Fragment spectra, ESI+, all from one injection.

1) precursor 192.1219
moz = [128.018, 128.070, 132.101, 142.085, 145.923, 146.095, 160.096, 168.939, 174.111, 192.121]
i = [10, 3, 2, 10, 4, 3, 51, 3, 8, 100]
assignment = ["", "C6H10NO2+", "C6H14NO2+", "C7H12NO2+", "", "", "C7H14NO3+", "", "C8H16NO3+", "precursor"]
Result: Likely formula C8H17NO4 ([M+H]+, ion C8H18NO4+). RT 0.9 min.
Possible structures for C8H17NO4 [M+H]+ (probability): CC(C)C(NC(C)C(O)O)C(=O)O (25%); not listed (75%)

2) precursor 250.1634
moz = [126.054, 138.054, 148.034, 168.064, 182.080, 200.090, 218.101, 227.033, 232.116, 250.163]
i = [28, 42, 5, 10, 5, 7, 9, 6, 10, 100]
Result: No annotation. RT 0.9 min.

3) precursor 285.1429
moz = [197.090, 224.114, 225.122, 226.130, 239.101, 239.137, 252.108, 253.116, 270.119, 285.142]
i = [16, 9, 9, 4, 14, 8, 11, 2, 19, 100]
assignment = ["C9H13N2O3+", "C11H16N2O3+•", "C11H17N2O3+ (*N=C1CC(O)(CO)CC(NC=CC)=C1OC)", "C11H18N2O3+•", "C11H15N2O4+", "C12H19N2O3+", "C12H16N2O4+•", "C12H17N2O4+", "C12H18N2O5+•", "precursor"]
Result: [M+H]+ of C13H20N2O5, probably Palythene, CC=CNC1=C(OC)C(=NCC(=O)O)CC(O)(CO)C1. Likely class: Carboxylic acids and derivatives. RT 0.9 min.
Possible structures for C13H20N2O5 [M+H]+ (probability): Palythene, CC=CNC1=C(OC)C(=NCC(=O)O)CC(O)(CO)C1 (76%); not listed (24%)

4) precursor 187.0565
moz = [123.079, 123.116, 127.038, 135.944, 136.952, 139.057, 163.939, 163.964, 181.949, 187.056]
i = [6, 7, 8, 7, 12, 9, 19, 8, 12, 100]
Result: Tentative composition C6H12NaO5+. The call may need more than this one scan. RT 1.0 min.

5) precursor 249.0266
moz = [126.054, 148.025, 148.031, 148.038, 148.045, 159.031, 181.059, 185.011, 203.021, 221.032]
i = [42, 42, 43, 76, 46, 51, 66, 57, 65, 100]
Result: Neutral losses: CO to 221.032, CH2O2 to 203.021, CH2O2 + H2O to 185.011. By mass alone: 126.054 C6H8NO2+. RT 1.0 min.

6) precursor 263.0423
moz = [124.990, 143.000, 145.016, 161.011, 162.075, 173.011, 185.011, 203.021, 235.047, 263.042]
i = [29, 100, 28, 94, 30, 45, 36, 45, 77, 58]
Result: Neutral losses: CO to 235.047, C2H4O2 to 203.021. By mass alone: 162.075 C6H12NO4+. RT 1.0 min.

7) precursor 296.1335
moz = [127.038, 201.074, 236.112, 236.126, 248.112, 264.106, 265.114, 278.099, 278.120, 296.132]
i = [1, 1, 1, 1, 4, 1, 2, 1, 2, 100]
assignment = ["C6H7O3+", "", "C10H14N5O2+", "", "C11H14N5O2+", "", "C11H15N5O3+•", "C12H14N4O4+•", "", "precursor"]
Result: Tentative composition C12H18N5O4+. RT 1.0 min.

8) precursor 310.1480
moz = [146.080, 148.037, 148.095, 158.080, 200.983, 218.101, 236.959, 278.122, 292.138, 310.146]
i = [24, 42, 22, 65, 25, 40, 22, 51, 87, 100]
assignment = ["C6H12NO3+", "", "C6H14NO3+", "C7H12NO3+", "", "C9H16NO5+", "", "C11H20NO7+", "", "precursor"]
Result: Likely formula C12H23NO8 ([M+H]+, ion C12H24NO8+). RT 1.0 min.

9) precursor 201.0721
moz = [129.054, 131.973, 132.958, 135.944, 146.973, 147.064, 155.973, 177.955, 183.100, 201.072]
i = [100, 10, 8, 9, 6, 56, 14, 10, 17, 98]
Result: By mass alone: 147.064 C6H11O4+, 129.054 C6H9O3+. RT 1.1 min.

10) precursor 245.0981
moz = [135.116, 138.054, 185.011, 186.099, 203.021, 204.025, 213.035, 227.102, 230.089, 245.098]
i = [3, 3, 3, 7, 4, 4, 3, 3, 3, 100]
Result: By mass alone: 138.054 C7H8NO2+. RT 1.1 min.

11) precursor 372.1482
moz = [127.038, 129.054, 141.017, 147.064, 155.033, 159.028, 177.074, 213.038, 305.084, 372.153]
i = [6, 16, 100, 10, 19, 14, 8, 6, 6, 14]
assignment = ["C6H7O3+", "C6H9O3+", "C6H5O4+", "C6H11O4+", "C7H7O4+", "C6H7O5+", "C7H13O5+", "", "C12H17O9+", ""]
Result: Tentative composition C13H26NO11+. This ion alone may not settle the call. RT 1.1 min.

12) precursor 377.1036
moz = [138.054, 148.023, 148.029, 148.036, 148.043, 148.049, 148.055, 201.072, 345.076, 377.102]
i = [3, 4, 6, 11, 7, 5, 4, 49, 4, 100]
assignment = ["", "", "", "", "", "", "", "C7H14NaO5+", "C12H18NaO10+", "precursor"]
Result: Likely formula C13H22O11 ([M+Na]+, ion C13H22NaO11+). A better scan would help confirm this. RT 1.1 min.

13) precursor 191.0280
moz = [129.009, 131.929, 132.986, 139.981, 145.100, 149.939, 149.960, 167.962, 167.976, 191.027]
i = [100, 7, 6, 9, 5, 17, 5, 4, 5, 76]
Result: Likely calcium adduct ion: CaC5H13NO2S+. RT 1.2 min.

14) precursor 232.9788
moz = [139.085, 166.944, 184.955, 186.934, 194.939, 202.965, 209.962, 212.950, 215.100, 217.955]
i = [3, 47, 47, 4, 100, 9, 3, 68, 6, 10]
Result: Reads as inorganic or metal-containing ion. RT 1.2 min.

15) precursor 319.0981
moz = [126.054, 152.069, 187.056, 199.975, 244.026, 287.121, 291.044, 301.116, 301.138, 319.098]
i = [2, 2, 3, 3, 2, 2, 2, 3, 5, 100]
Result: Neutral losses: C5H8O4 to 187.056. By mass alone: 152.069 C8H10NO2+. RT 1.3 min.

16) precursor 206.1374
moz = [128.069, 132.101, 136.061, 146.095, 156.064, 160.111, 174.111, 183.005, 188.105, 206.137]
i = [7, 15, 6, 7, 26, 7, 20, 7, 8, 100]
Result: Likely formula C9H19NO4 ([M+H]+, ion C9H20NO4+). RT 1.3 min.

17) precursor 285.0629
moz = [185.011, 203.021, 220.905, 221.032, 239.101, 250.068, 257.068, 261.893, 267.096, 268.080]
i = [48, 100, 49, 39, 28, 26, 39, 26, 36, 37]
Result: Neutral losses: CO to 257.068. RT 1.3 min.

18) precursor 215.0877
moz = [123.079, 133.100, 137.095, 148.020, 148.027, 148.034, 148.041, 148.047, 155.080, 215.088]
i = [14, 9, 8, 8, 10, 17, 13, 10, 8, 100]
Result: Tentative composition C8H16NaO5+. The call may need more than this one scan. RT 1.3 min.

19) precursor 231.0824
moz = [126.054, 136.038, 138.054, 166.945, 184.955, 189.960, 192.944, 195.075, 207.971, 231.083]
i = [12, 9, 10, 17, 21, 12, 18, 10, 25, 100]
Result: Tentative composition C8H16NaO6+. The call may need more than this one scan. RT 1.3 min.

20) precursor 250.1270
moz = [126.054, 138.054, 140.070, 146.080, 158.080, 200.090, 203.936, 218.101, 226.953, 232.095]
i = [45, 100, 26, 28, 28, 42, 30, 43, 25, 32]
assignment = ["C6H8NO2+", "C7H8NO2+", "C7H10NO2+", "C6H12NO3+", "C7H12NO3+", "C9H14NO4+", "", "C9H16NO5+", "", ""]
Result: Likely formula C10H19NO6 ([M+H]+, ion C10H20NO6+). Likely class: Organooxygen compounds. RT 1.3 min.

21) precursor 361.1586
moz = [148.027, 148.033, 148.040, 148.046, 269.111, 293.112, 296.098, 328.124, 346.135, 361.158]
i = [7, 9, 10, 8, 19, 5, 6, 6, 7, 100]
assignment = ["", "", "", "", "C12H17N2O5+", "C14H17N2O5+", "C13H16N2O6+•", "C14H20N2O7+•", "C14H22N2O8+•", "precursor"]
Result: Likely formula C15H24N2O8 ([M+H]+, ion C15H25N2O8+). A better scan would help confirm this. RT 1.3 min.

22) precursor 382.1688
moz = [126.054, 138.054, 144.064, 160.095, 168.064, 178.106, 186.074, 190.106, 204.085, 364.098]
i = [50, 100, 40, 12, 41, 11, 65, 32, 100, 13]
assignment = ["C6H8NO2+", "C7H8NO2+", "C6H10NO3+", "C7H14NO3+", "C8H10NO3+", "C7H16NO4+", "C8H12NO4+", "C8H16NO4+", "C8H14NO5+", ""]
Result: Likely formula C15H27NO10 ([M+H]+, ion C15H28NO10+). RT 1.3 min.
Possible structures for C15H27NO10 [M+H]+ (probability): alpha-Fucp-(1->3)-GlcpNAcOMe, COC1OC(CO)C(O)C(OC2OC(C)C(O)C(O)C2O)C1NC(C)=O (10%); COC1OC(CO)C(OC2OC(C)C(O)C(O)C2O)C(O)C1NC(C)=O (4%); not listed (86%)

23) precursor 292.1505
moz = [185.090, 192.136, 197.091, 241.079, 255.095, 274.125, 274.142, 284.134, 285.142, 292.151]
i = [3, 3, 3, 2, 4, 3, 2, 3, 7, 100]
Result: No confident match or formula. RT 1.4 min.

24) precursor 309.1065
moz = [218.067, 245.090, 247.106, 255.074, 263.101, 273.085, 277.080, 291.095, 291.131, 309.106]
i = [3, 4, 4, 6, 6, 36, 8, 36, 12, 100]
assignment = ["", "C13H13N2O3+", "C13H15N2O3+", "C14H11N2O3+", "C13H15N2O4+", "C14H13N2O4+", "C13H13N2O5+", "C14H15N2O5+", "", "precursor"]
Result: Likely formula C14H16N2O6 ([M+H]+, ion C14H17N2O6+). RT 1.4 min.

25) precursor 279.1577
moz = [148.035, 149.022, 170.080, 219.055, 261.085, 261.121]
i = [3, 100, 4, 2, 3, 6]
assignment = ["", "C8H5O3+", "", "", "", ""]
Result: Likely formula C16H22O4 ([M+H]+, ion C16H23O4+). RT 1.4 min.
Possible structures for C16H22O4 [M+H]+ (probability): Diisobutyl phthalate, CC(C)COC(=O)c1ccccc1C(=O)OCC(C)C (17%); Dibutyl phthalate, CCCCOC(=O)c1ccccc1C(=O)OCCCC (9%); Octyl hydrogen phthalate, CCCCCCCCOC(=O)c1ccccc1C(=O)O (6%); not listed (68%)

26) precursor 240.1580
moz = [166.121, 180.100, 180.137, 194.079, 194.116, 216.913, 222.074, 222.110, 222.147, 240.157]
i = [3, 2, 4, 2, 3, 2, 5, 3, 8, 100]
assignment = ["C10H16NO+", "C10H14NO2+", "C11H18NO+", "", "C11H16NO2+", "", "", "", "C13H20NO2+", "precursor"]
Result: Likely formula C13H21NO3 ([M+H]+, ion C13H22NO3+). RT 1.4 min.

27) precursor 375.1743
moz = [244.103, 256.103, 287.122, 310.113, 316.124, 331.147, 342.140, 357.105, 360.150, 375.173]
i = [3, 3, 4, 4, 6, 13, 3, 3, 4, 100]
assignment = ["C10H16N2O5+•", "C11H16N2O5+•", "C12H19N2O6+", "C14H18N2O6+•", "C13H20N2O7+•", "C14H23N2O7+", "C15H22N2O7+•", "", "C15H24N2O8+•", "precursor"]
Result: Likely formula C16H26N2O8 ([M+H]+, ion C16H27N2O8+). RT 1.4 min.

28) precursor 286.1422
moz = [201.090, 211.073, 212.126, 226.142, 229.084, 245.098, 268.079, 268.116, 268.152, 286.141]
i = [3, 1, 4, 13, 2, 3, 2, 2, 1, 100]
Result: Composition C17H20NO3+; not identified further. RT 1.4 min.

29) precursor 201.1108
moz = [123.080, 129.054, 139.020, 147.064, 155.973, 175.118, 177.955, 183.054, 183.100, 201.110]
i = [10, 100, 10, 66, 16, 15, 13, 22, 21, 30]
assignment = ["C8H11O+", "C6H9O3+", "", "C6H11O4+", "", "", "", "", "C10H15O3+", "precursor"]
Result: Likely formula C10H16O4 ([M+H]+, ion C10H17O4+). RT 1.5 min.

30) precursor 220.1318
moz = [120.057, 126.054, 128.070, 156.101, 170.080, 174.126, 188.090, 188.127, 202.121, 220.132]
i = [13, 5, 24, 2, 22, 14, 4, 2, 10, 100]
assignment = ["C8H8O+•", "C6H8NO2+", "C6H10NO2+", "C8H14NO2+", "", "C12H16N+", "", "", "C13H16NO+", "precursor"]
Result: Likely formula C13H17NO2 ([M+H]+, ion C13H18NO2+). RT 1.5 min.

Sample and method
Listed for the study as a whole: Synechococcus, environmental samples
Mass spectrometer: Orbitrap Fusion
Preparation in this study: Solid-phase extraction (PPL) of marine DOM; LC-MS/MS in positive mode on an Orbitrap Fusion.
Method: positive mode MS2, Orbitrap Fusion
Material: marine DOM (PPL extract)
Title: DOM Interlab-LCMS 2021 - lab20
